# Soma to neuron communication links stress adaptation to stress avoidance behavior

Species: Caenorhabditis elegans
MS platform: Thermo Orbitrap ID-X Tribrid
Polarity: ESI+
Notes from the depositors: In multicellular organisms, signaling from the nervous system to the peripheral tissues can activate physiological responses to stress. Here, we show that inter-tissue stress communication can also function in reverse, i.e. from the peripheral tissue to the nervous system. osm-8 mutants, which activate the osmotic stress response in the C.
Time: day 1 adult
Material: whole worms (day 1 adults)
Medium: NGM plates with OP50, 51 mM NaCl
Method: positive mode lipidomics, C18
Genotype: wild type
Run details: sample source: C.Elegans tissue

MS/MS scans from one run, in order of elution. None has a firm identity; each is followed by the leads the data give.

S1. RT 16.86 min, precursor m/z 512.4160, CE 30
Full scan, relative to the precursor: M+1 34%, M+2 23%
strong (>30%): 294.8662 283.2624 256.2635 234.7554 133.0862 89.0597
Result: Tentative composition C26H58NO8+. Class: Organooxygen compounds.
Assigned peaks: 89.0597 C4H9O2+ | 133.0862 C6H13O3+ | 256.2635 C16H34NO+

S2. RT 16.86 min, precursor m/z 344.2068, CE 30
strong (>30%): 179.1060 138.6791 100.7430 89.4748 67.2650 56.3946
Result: Tentative composition C17H30NO6+. This ion alone may not settle the call. Much of the strong signal is not assigned to this ion. The spectrum may be mixed.

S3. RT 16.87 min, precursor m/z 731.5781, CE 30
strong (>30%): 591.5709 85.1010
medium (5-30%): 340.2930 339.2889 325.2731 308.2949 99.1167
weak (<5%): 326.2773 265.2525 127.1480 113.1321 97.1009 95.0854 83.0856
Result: Tentative composition C41H81NO7P+. The selected precursor is its M+1 isotope peak.

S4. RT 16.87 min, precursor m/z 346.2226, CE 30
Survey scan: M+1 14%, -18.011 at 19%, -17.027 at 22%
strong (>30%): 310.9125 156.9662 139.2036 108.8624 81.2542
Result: Tentative composition C17H32NO6+. A better scan would help confirm this. Much of the strong signal is not assigned to this ion.

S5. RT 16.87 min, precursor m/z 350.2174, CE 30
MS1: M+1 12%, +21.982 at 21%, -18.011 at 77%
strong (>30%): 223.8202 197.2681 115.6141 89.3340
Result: Tentative composition C16H32NO7+. This ion alone may not settle the call. Much of the strong signal is not assigned to this ion.

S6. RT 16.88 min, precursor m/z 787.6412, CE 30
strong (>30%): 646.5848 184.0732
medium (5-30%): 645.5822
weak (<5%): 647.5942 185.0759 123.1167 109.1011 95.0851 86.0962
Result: Tentative composition C45H89NO7P+. The spectrum may be mixed.

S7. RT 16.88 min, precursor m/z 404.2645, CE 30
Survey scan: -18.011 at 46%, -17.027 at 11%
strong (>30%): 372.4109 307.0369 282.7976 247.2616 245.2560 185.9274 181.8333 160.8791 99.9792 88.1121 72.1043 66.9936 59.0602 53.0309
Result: Tentative composition C20H38NO7+. A better scan would help confirm this. Much of the strong signal is not assigned to this ion.

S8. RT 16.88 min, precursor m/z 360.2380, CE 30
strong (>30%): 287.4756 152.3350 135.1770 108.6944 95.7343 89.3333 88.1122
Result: Tentative composition C18H34NO6+. A better scan would help confirm this. Much of the strong signal is not assigned to this ion. The spectrum may be mixed.

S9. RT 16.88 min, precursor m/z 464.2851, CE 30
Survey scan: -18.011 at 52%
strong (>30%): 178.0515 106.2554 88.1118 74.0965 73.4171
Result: Tentative composition C22H42NO9+. This ion alone may not settle the call.
Assigned peaks: 74.0965 C4H12N+ | 88.1118 C5H14N+

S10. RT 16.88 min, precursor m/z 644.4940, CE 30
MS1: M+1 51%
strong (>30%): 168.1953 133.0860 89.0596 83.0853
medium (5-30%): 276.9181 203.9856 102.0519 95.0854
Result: C32H70NO11+; most likely C32H66O11 as [M+NH4]+. No structure assigned.
Chance of each structure for C32H66O11 [M+NH4]+: CCCCCCCCCCCCOCCOCCOCCOCCOCCOCCOCCOCCOCCOCCO 43% | other 57%
Assigned peaks: 83.0853 C6H11+ | 89.0596 C4H9O2+ | 95.0854 C7H11+ | 133.0860 C6H13O3+

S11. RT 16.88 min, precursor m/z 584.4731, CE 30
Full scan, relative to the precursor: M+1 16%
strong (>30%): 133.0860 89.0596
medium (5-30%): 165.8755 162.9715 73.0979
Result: C30H66NO9+; most likely C30H62O9 as [M+NH4]+. No structure assigned.
Chance of each structure for C30H62O9 [M+NH4]+: CCCCCCCCCCCCCCOCCOCCOCCOCCOCCOCCOCCOCCO 26% | CCCCCCCOCCOCCOCCOCCOCCOCCOCCOCCOCCCCCCC 5% | CCCCCCCCOCCOCCOCCOCCOCCOCCOCCOCCOCCCCCC 4% | other 65%
Assigned peaks: 89.0596 C4H9O2+ | 133.0860 C6H13O3+

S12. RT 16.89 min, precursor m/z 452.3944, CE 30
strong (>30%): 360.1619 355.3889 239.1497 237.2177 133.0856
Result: Tentative composition C24H54NO6+. Much of the strong signal is not assigned to this ion. The spectrum may be mixed.

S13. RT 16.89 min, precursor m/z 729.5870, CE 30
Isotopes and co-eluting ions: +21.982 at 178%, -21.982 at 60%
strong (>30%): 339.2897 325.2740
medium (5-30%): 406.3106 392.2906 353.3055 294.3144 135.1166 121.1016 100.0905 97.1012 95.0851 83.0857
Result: Tentative composition C45H78NO6+.

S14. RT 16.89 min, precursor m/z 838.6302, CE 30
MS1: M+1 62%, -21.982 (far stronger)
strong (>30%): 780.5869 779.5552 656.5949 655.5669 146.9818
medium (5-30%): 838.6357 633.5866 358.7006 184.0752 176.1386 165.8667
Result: Tentatively the lipid PC 38:1 (C46H90NO8P, [M+Na]+).
Assigned peaks: 146.9818 C2H5NaO4P+ | 184.0752 C12H10NO+ | 655.5669 C43H75O4+ | 779.5552 C43H81NaO8P+ loss of C3H9N | 838.6357 precursor

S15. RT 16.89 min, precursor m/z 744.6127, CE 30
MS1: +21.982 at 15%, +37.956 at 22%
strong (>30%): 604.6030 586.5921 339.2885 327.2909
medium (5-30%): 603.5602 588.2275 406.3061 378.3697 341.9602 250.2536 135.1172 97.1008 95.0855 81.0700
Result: Ranked ion formulas (unconfirmed): C46H82NO6+, score 0.52. If C46H82NO6+: fragments: 604.6030 C40H78NO2+, 586.5921 C40H76NO+, 339.2885 C21H39O3+, 135.1172 C10H15+, 97.1008 C7H13+, 95.0855 C7H11+, 81.0700 C6H9+.

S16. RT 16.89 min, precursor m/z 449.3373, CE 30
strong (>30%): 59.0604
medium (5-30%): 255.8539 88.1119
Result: Tentative composition C26H45N2O4+. A better scan would help confirm this. The spectrum may be mixed.
Assigned peaks: 59.0604 C2H7N2+ | 88.1119 C5H14N+

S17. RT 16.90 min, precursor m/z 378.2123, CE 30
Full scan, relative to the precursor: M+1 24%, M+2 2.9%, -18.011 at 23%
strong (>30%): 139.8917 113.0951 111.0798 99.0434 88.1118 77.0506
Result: Ion formula C17H32NO8+; adduct and structure open. A better scan would help confirm this.
Assigned peaks: 99.0434 C5H7O2+ | 111.0798 C7H11O+ | 113.0951 C7H13O+

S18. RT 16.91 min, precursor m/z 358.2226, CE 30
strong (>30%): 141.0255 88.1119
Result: Tentative composition C18H32NO6+. This ion alone may not settle the call. The spectrum may be mixed.
Assigned peaks: 88.1119 C5H14N+

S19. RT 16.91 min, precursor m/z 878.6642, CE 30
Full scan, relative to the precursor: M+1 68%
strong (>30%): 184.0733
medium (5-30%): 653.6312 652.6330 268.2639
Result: Tentative composition C51H93NO8P+.
Assigned peaks: 184.0733 C5H15NO4P+ | 268.2639 C17H34NO+

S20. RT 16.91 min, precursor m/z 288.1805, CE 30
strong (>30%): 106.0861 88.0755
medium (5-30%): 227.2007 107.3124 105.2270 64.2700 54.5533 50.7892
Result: Ion formula C14H26NO5+; adduct and structure open. A better scan would help confirm this. The spectrum may be mixed.
Assigned peaks: 88.0755 C4H10NO+ | 106.0861 C4H12NO2+

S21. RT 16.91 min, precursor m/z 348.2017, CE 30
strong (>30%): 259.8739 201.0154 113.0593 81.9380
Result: Tentative composition C16H30NO7+. Much of the strong signal is not assigned to this ion. The spectrum may be mixed.

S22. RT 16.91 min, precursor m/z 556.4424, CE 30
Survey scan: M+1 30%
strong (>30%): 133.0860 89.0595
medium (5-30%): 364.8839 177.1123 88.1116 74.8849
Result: [M+NH4]+ of C28H58O9; probably Octaethylene glycol monododecyl ether, CCCCCCCCCCCCOCCOCCOCCOCCOCCOCCOCCOCCO or a near isomer.
Chance of each structure for C28H58O9 [M+NH4]+: Octaethylene glycol monododecyl ether, CCCCCCCCCCCCOCCOCCOCCOCCOCCOCCOCCOCCO 76% | other 24%
Assigned peaks: 89.0595 C4H9O2+ | 133.0860 C6H13O3+ | 177.1123 C8H17O4+

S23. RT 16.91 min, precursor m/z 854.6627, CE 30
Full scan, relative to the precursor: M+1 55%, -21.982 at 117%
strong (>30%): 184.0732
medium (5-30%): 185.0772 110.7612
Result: C49H93NO8P+; most likely C49H92NO8P as [M+H]+. No structure assigned. Class: Glycerophospholipids. A better scan would help confirm this.
Assigned peaks: 184.0732 C5H15NO4P+

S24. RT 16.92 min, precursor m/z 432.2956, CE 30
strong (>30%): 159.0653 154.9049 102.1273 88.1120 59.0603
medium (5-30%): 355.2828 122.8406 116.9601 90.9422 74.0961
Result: Tentative composition C22H42NO7+. A better scan would help confirm this. The spectrum may be mixed.
Assigned peaks: 74.0961 C4H12N+ | 88.1120 C5H14N+ | 102.1273 C6H16N+ | 159.0653 C7H11O4+ | 355.2828 C21H39O4+ loss of CH3NO3

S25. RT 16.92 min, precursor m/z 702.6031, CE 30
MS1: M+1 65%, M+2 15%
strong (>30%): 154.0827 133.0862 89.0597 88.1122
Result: Tentative composition C44H80NO5+.

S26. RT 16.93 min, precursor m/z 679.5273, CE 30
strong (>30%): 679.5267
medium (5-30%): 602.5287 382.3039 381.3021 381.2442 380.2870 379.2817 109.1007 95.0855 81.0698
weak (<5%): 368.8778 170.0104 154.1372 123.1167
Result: Tentative composition C42H72NaO5+. The spectrum may be mixed.
Assigned peaks: 81.0698 C6H9+ | 95.0855 C7H11+ | 109.1007 C8H13+ | 123.1167 C9H15+ | 379.2817 C21H40NaO4+ | 679.5267 precursor

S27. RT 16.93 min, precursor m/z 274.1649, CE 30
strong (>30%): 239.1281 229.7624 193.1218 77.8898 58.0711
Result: Ion formula C13H24NO5+; adduct and structure open. A better scan would help confirm this. The spectrum may be mixed.
Assigned peaks: 193.1218 C12H17O2+ loss of CH7NO3 | 239.1281 C13H19O4+ loss of H2O + NH3

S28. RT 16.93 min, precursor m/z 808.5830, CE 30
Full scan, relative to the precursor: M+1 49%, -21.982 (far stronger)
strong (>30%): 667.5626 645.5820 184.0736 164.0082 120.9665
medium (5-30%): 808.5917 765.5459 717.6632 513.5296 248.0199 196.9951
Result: Tentative composition C44H84NNaO8P+.
Assigned peaks: 164.0082 C2H8NNaO4P+ | 645.5820 C42H77O4+

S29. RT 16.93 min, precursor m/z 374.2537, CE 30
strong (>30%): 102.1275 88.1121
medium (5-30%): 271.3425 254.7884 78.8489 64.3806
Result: Tentative composition C19H36NO6+. A better scan would help confirm this. The spectrum may be mixed.
Assigned peaks: 88.1121 C5H14N+ | 102.1275 C6H16N+
